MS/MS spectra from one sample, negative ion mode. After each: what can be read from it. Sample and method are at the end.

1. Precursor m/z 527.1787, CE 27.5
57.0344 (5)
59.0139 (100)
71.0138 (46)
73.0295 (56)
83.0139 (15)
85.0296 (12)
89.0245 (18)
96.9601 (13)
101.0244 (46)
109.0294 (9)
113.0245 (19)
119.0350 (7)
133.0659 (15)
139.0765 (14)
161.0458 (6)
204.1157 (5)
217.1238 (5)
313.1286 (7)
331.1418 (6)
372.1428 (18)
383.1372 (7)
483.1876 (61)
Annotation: C24H31O13-; most likely C24H32O13 as [M-H]-. No structure assigned. Estimated probability 0.88.
Peak assignments: m/z 483.1876 C23H31O11- (CO2 lost) | m/z 372.1428 C17H24O9-• | m/z 313.1286 C15H21O7- | m/z 217.1238 C14H17O2- | m/z 161.0458 C6H9O5- | m/z 139.0765 C8H11O2- | m/z 133.0659 C9H9O- | m/z 119.0350 C4H7O4- | m/z 113.0245 C5H5O3- | m/z 109.0294 C6H5O2- | m/z 101.0244 C4H5O3- | m/z 89.0245 C3H5O3- | m/z 85.0296 C4H5O2- | m/z 83.0139 C4H3O2- | m/z 73.0295 C3H5O2- | m/z 71.0138 C3H3O2- | m/z 59.0139 C2H3O2- | m/z 57.0344 C3H5O-

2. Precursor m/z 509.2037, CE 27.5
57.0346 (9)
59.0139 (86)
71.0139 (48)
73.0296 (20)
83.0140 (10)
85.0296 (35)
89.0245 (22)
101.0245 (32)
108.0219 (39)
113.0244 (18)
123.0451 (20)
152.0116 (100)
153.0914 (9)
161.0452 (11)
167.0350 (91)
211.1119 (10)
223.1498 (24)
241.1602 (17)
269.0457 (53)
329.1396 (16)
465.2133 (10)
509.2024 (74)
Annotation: Ion formula probably C25H33O11-. Estimated probability 0.83.
Peak assignments: m/z 509.2024 C25H33O11- (precursor) | m/z 465.2133 C24H33O9- (CO2 lost) | m/z 329.1396 C19H21O5- | m/z 269.0457 C15H9O5- | m/z 241.1602 C17H21O- | m/z 223.1498 C17H19- | m/z 211.1119 C15H15O- | m/z 167.0350 C8H7O4- | m/z 161.0452 C6H9O5- | m/z 153.0914 C9H13O2- | m/z 152.0116 C7H4O4-• | m/z 123.0451 C7H7O2- | m/z 113.0244 C5H5O3- | m/z 108.0219 C6H4O2-• | m/z 101.0245 C4H5O3- | m/z 89.0245 C3H5O3- | m/z 85.0296 C4H5O2- | m/z 83.0140 C4H3O2- | m/z 73.0296 C3H5O2- | m/z 71.0139 C3H3O2- | m/z 59.0139 C2H3O2- | m/z 57.0346 C3H5O-

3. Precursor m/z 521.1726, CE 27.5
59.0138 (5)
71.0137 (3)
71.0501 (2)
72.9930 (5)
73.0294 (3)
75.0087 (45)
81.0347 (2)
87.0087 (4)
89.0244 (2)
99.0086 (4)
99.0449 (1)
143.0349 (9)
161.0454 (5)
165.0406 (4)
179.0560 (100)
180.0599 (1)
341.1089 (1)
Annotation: Ion formula probably C18H33O17-. Estimated probability 0.67.
Peak assignments: m/z 179.0560 C6H11O6- | m/z 161.0454 C6H9O5- | m/z 143.0349 C6H7O4- | m/z 99.0086 C4H3O3- | m/z 87.0087 C3H3O3- | m/z 75.0087 C2H3O3- | m/z 72.9930 C2HO3- | m/z 59.0138 C2H3O2-

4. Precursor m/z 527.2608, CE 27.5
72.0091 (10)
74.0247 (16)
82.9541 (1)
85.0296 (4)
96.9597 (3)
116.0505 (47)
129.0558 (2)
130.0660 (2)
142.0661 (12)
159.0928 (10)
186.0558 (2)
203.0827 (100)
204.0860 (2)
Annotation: Formula candidates: C25H39N2O10- 0.80. If right, neutral C25H40N2O10, [M-H]-. Assuming C25H39N2O10-: main product ions: 203.0827 C11H11N2O2-, 159.0928 C10H11N2-, 142.0661 C10H8N-, 116.0505 C8H6N-, 74.0247 C2H4NO2-, 72.0091 C2H2NO2-.

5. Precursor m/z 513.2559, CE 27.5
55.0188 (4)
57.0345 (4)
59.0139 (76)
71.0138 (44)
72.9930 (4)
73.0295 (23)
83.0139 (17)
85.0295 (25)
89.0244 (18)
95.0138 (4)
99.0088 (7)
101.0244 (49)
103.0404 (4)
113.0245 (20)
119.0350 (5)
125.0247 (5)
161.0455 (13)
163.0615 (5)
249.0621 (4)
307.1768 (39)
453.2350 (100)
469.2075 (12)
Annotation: C22H41O13-; most likely C20H38O11 as [M+CH3COO]-. No structure assigned. Estimated probability 0.85.
Peak assignments: m/z 453.2350 C20H37O11- (C2H4O2 lost) | m/z 307.1768 C14H27O7- | m/z 163.0615 C6H11O5- | m/z 161.0455 C6H9O5- | m/z 125.0247 C6H5O3- | m/z 119.0350 C4H7O4- | m/z 113.0245 C5H5O3- | m/z 101.0244 C4H5O3- | m/z 99.0088 C4H3O3- | m/z 89.0244 C3H5O3- | m/z 85.0295 C4H5O2- | m/z 83.0139 C4H3O2- | m/z 73.0295 C3H5O2- | m/z 71.0138 C3H3O2- | m/z 59.0139 C2H3O2- | m/z 57.0345 C3H5O- | m/z 55.0188 C3H3O-

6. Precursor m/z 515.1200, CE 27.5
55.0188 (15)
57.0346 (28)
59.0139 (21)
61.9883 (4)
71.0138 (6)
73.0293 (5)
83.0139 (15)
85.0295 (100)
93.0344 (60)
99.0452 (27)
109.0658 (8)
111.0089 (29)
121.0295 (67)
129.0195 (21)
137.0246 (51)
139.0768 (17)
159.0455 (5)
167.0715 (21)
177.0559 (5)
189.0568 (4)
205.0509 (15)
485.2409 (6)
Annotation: C25H23O12-; most likely C25H24O12 as [M-H]-. No structure assigned. Estimated probability 0.82.
Peak assignments: m/z 205.0509 C11H9O4- | m/z 177.0559 C10H9O3- | m/z 167.0715 C9H11O3- | m/z 159.0455 C10H7O2- | m/z 139.0768 C8H11O2- | m/z 137.0246 C7H5O3- | m/z 129.0195 C5H5O4- | m/z 121.0295 C7H5O2- | m/z 111.0089 C5H3O3- | m/z 109.0658 C7H9O- | m/z 99.0452 C5H7O2- | m/z 93.0344 C6H5O- | m/z 85.0295 C4H5O2- | m/z 83.0139 C4H3O2- | m/z 73.0293 C3H5O2- | m/z 71.0138 C3H3O2- | m/z 59.0139 C2H3O2- | m/z 57.0346 C3H5O- | m/z 55.0188 C3H3O-

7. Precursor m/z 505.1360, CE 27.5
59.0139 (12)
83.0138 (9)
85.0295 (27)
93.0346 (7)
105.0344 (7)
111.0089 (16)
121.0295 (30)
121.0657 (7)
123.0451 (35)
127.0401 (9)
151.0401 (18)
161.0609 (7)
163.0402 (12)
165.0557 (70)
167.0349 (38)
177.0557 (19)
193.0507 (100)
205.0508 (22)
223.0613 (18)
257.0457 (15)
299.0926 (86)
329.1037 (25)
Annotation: Ion formula probably C24H25O12-. Estimated probability 0.90.
Peak assignments: m/z 329.1037 C18H17O6- | m/z 299.0926 C17H15O5- | m/z 257.0457 C14H9O5- | m/z 223.0613 C11H11O5- | m/z 205.0508 C11H9O4- | m/z 193.0507 C10H9O4- | m/z 177.0557 C10H9O3- | m/z 167.0349 C8H7O4- | m/z 165.0557 C9H9O3- | m/z 163.0402 C9H7O3- | m/z 161.0609 C10H9O2- | m/z 151.0401 C8H7O3- | m/z 127.0401 C6H7O3- | m/z 123.0451 C7H7O2- | m/z 121.0657 C8H9O- | m/z 121.0295 C7H5O2- | m/z 111.0089 C5H3O3- | m/z 105.0344 C7H5O- | m/z 93.0346 C6H5O- | m/z 85.0295 C4H5O2- | m/z 83.0138 C4H3O2- | m/z 59.0139 C2H3O2-

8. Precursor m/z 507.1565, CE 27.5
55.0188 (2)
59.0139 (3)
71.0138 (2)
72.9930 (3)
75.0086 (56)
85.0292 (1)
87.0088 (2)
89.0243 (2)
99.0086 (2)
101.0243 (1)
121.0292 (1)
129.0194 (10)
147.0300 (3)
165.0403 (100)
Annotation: Low-mass fragments fit 129.0194 C5H5O4-, 75.0086 C2H3O3-.

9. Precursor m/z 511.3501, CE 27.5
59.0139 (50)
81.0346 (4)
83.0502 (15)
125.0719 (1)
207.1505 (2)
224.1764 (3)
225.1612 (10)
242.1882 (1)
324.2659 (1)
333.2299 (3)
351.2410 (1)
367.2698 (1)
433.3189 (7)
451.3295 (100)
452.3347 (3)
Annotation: Ion formula probably C26H47N4O6-. Class: Lactams. Estimated probability 0.85.
Peak assignments: m/z 451.3295 C24H43N4O4- (C2H4O2 lost) | m/z 433.3189 C24H41N4O3- (C2H6O3 lost) | m/z 225.1612 C12H21N2O2- | m/z 83.0502 C5H7O- | m/z 81.0346 C5H5O- | m/z 59.0139 C2H3O2-

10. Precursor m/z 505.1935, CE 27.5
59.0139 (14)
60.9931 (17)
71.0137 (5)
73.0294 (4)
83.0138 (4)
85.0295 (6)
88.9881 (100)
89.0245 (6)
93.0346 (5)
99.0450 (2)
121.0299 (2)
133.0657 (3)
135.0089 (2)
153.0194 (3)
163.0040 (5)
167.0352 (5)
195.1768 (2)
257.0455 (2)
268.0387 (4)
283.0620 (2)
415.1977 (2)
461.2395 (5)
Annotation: Formula candidates: C22H33O13- 0.84; C23H29N4O9- 0.14. Assuming C22H33O13-: main product ions: 167.0352 C8H7O4-, 93.0346 C6H5O-, 89.0245 C3H5O3-, 88.9881 C2HO4-, 85.0295 C4H5O2-, 83.0138 C4H3O2-, 73.0294 C3H5O2-, 71.0137 C3H3O2-, 60.9931 CHO3-, 59.0139 C2H3O2-.

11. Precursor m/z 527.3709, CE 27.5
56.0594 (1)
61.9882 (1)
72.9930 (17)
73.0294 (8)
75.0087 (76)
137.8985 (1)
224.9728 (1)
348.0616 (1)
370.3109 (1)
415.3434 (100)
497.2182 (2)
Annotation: Low-mass fragments fit 75.0087 C2H3O3-, 73.0294 C3H5O2-, 72.9930 C2HO3-. Formula candidates: C28H51N2O7- 0.39.

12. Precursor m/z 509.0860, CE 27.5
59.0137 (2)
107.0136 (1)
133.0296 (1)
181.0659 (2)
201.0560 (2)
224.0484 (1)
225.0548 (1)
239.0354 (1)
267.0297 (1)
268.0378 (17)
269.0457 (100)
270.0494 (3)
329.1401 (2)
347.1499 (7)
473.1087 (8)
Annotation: Likely Acetylgenistin, CC(=O)OCC1OC(Oc2cc(O)c3c(=O)c(-c4ccc(O)cc4)coc3c2)C(O)C(O)C1O or a close isomer (C23H22O11, [M+Cl]-). Class: Isoflavonoids. Estimated probability 0.86.
Peak assignments: m/z 473.1087 C23H21O11- (HCl lost) | m/z 269.0457 C15H9O5- | m/z 268.0378 C15H8O5-•
Possible structures for C23H22O11 [M+Cl]- (probability): Acetylgenistin, CC(=O)OCC1OC(Oc2cc(O)c3c(=O)c(-c4ccc(O)cc4)coc3c2)C(O)C(O)C1O, p=31% | something else, p=69%

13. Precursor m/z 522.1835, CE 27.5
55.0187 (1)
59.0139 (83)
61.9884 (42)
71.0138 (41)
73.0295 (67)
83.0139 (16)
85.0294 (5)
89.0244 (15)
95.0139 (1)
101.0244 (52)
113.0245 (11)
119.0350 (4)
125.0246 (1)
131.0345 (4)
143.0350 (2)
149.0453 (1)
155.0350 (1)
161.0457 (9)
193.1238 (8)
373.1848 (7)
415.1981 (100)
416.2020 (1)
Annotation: Ion formula probably C21H32NO14-. Estimated probability 0.61.
Peak assignments: m/z 415.1981 C20H31O9- | m/z 373.1848 C18H29O8- | m/z 193.1238 C12H17O2- | m/z 161.0457 C6H9O5- | m/z 113.0245 C5H5O3- | m/z 101.0244 C4H5O3- | m/z 89.0244 C3H5O3- | m/z 85.0294 C4H5O2- | m/z 83.0139 C4H3O2- | m/z 73.0295 C3H5O2- | m/z 71.0138 C3H3O2- | m/z 59.0139 C2H3O2-

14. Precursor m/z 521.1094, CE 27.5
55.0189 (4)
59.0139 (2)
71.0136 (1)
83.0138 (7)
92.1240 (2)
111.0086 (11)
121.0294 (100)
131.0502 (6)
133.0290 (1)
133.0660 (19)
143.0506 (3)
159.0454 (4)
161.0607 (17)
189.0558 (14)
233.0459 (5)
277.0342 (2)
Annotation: Formula candidates: C27H21O11- 0.71. If right, neutral C27H22O11, [M-H]-. Assuming C27H21O11-: fragment formulas: 233.0459 C12H9O5-, 189.0558 C11H9O3-, 161.0607 C10H9O2-, 159.0454 C10H7O2-, 133.0660 C9H9O-, 131.0502 C9H7O-, 121.0294 C7H5O2-, 111.0086 C5H3O3-, 83.0138 C4H3O2-.

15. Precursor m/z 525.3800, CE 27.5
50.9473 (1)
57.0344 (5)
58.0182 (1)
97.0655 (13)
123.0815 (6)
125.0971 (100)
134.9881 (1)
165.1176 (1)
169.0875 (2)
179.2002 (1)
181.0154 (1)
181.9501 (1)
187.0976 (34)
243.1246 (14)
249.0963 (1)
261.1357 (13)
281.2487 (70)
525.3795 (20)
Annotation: Ion formula probably C30H53O7-.
Peak assignments: m/z 525.3795 C30H53O7- (precursor) | m/z 281.2487 C18H33O2- | m/z 187.0976 C9H15O4- | m/z 125.0971 C8H13O- | m/z 123.0815 C8H11O- | m/z 97.0655 C6H9O- | m/z 57.0344 C3H5O-

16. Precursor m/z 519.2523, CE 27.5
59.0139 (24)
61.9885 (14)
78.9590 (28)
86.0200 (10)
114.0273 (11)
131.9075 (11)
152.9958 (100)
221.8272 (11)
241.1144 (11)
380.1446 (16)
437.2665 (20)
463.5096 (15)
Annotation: Ion formula probably C28H40O7P-. Estimated probability 0.73.
Peak assignments: m/z 152.9958 C3H6O5P- | m/z 78.9590 O3P- | m/z 59.0139 C2H3O2-

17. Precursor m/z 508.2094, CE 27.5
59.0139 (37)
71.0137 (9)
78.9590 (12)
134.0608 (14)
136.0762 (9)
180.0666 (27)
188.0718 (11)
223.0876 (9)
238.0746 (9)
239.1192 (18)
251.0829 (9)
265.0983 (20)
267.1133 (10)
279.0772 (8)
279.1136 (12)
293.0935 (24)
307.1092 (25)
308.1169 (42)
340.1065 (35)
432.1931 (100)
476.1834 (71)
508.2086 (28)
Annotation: Neutral losses: CH4O to 476.1834. Low-mass fragments fit 71.0137 C3H3O2-, 59.0139 C2H3O2-. Formula candidates: C27H30N3O7- 0.25.

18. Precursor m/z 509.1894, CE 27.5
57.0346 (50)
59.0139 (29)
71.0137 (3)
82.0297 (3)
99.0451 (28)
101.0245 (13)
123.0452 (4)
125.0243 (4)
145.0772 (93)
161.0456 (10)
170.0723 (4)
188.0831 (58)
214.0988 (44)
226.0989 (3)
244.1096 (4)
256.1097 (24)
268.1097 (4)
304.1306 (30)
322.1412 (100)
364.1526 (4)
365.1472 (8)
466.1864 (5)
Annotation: C22H29N4O10-; most likely C22H30N4O10 as [M-H]-. No structure assigned. Estimated probability 0.78.
Peak assignments: m/z 365.1472 C16H21N4O6- | m/z 322.1412 C15H20N3O5- | m/z 304.1306 C15H18N3O4- | m/z 256.1097 C14H14N3O2- | m/z 214.0988 C12H12N3O- | m/z 188.0831 C10H10N3O- | m/z 170.0723 C10H8N3- | m/z 161.0456 C6H9O5- | m/z 145.0772 C9H9N2- | m/z 125.0243 C6H5O3- | m/z 101.0245 C4H5O3- | m/z 99.0451 C5H7O2- | m/z 59.0139 C2H3O2- | m/z 57.0346 C3H5O-

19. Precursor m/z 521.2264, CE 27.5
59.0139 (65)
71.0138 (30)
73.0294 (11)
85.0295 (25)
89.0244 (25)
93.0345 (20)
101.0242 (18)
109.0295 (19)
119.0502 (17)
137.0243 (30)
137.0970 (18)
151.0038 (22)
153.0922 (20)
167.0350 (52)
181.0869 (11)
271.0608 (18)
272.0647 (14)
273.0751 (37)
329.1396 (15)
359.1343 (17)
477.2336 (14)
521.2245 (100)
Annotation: Low-mass fragments fit 153.0922 C9H13O2-, 137.0970 C9H13O-, 109.0295 C6H5O2-, 101.0242 C4H5O3-, 93.0345 C6H5O-, 89.0244 C3H5O3-, 85.0295 C4H5O2-, 73.0294 C3H5O2-, 71.0138 C3H3O2-, 59.0139 C2H3O2-. Often a marker: 93.0345 (phenolate), 89.0244 (lactate); isomers are possible.

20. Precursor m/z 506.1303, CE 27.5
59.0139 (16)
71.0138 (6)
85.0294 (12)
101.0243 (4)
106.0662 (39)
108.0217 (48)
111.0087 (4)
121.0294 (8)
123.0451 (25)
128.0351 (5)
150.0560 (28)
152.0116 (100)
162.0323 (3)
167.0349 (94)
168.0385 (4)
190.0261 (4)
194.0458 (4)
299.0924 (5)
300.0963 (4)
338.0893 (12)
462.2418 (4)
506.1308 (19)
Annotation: Ion formula probably C23H24NO12-. Estimated probability 0.84.
Peak assignments: m/z 506.1308 C23H24NO12- (precursor) | m/z 299.0924 C17H15O5- | m/z 194.0458 C9H8NO4- | m/z 167.0349 C8H7O4- | m/z 152.0116 C7H4O4-• | m/z 150.0560 C8H8NO2- | m/z 128.0351 C5H6NO3- | m/z 123.0451 C7H7O2- | m/z 121.0294 C7H5O2- | m/z 108.0217 C6H4O2-• | m/z 106.0662 C7H8N- | m/z 101.0243 C4H5O3- | m/z 85.0294 C4H5O2- | m/z 71.0138 C3H3O2- | m/z 59.0139 C2H3O2-

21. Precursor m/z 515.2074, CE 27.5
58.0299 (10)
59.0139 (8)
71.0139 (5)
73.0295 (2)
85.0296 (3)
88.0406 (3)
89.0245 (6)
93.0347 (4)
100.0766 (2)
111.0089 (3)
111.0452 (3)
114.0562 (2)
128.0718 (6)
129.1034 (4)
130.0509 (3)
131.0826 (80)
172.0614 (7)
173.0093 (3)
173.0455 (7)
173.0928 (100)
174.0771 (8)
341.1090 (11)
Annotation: Low-mass fragments fit 174.0771 C7H12NO4-, 173.0928 C7H13N2O3-, 173.0455 C7H9O5-, 172.0614 C7H10NO4-, 131.0826 C5H11N2O2-, 128.0718 C6H10NO2-, 89.0245 C3H5O3-, 71.0139 C3H3O2-, 59.0139 C2H3O2-, 58.0299 C2H4NO-. Formula candidates: C19H35N2O14- 0.19.

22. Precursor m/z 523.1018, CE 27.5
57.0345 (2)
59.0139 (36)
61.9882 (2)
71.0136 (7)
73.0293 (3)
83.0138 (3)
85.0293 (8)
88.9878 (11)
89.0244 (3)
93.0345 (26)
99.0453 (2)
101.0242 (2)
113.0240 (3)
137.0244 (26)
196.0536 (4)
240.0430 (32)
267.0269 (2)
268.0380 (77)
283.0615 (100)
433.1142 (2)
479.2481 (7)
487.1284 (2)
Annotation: Tentatively Acetylglycitin, COc1cc2c(=O)c(-c3ccc(O)cc3)coc2cc1OC1OC(COC(C)=O)C(O)C(O)C1O or a related isomer (C24H24O11, [M+Cl]-). Estimated probability 0.58.
Peak assignments: m/z 283.0615 C16H11O5- | m/z 268.0380 C15H8O5-• | m/z 240.0430 C14H8O4-• | m/z 137.0244 C7H5O3- | m/z 93.0345 C6H5O- | m/z 88.9878 C2HO4- | m/z 85.0293 C4H5O2- | m/z 71.0136 C3H3O2- | m/z 59.0139 C2H3O2-
Possible structures for C24H24O11 [M+Cl]- (probability): Acetylglycitin, COc1cc2c(=O)c(-c3ccc(O)cc3)coc2cc1OC1OC(COC(C)=O)C(O)C(O)C1O, p=58% | COc1ccc(-c2coc3cc(OC4OC(COC(C)=O)C(O)C(O)C4O)ccc3c2=O)cc1O, p=4% | something else, p=38%

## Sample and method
Study organism: Glycine max
MS platform: Q Exactive
Dataset: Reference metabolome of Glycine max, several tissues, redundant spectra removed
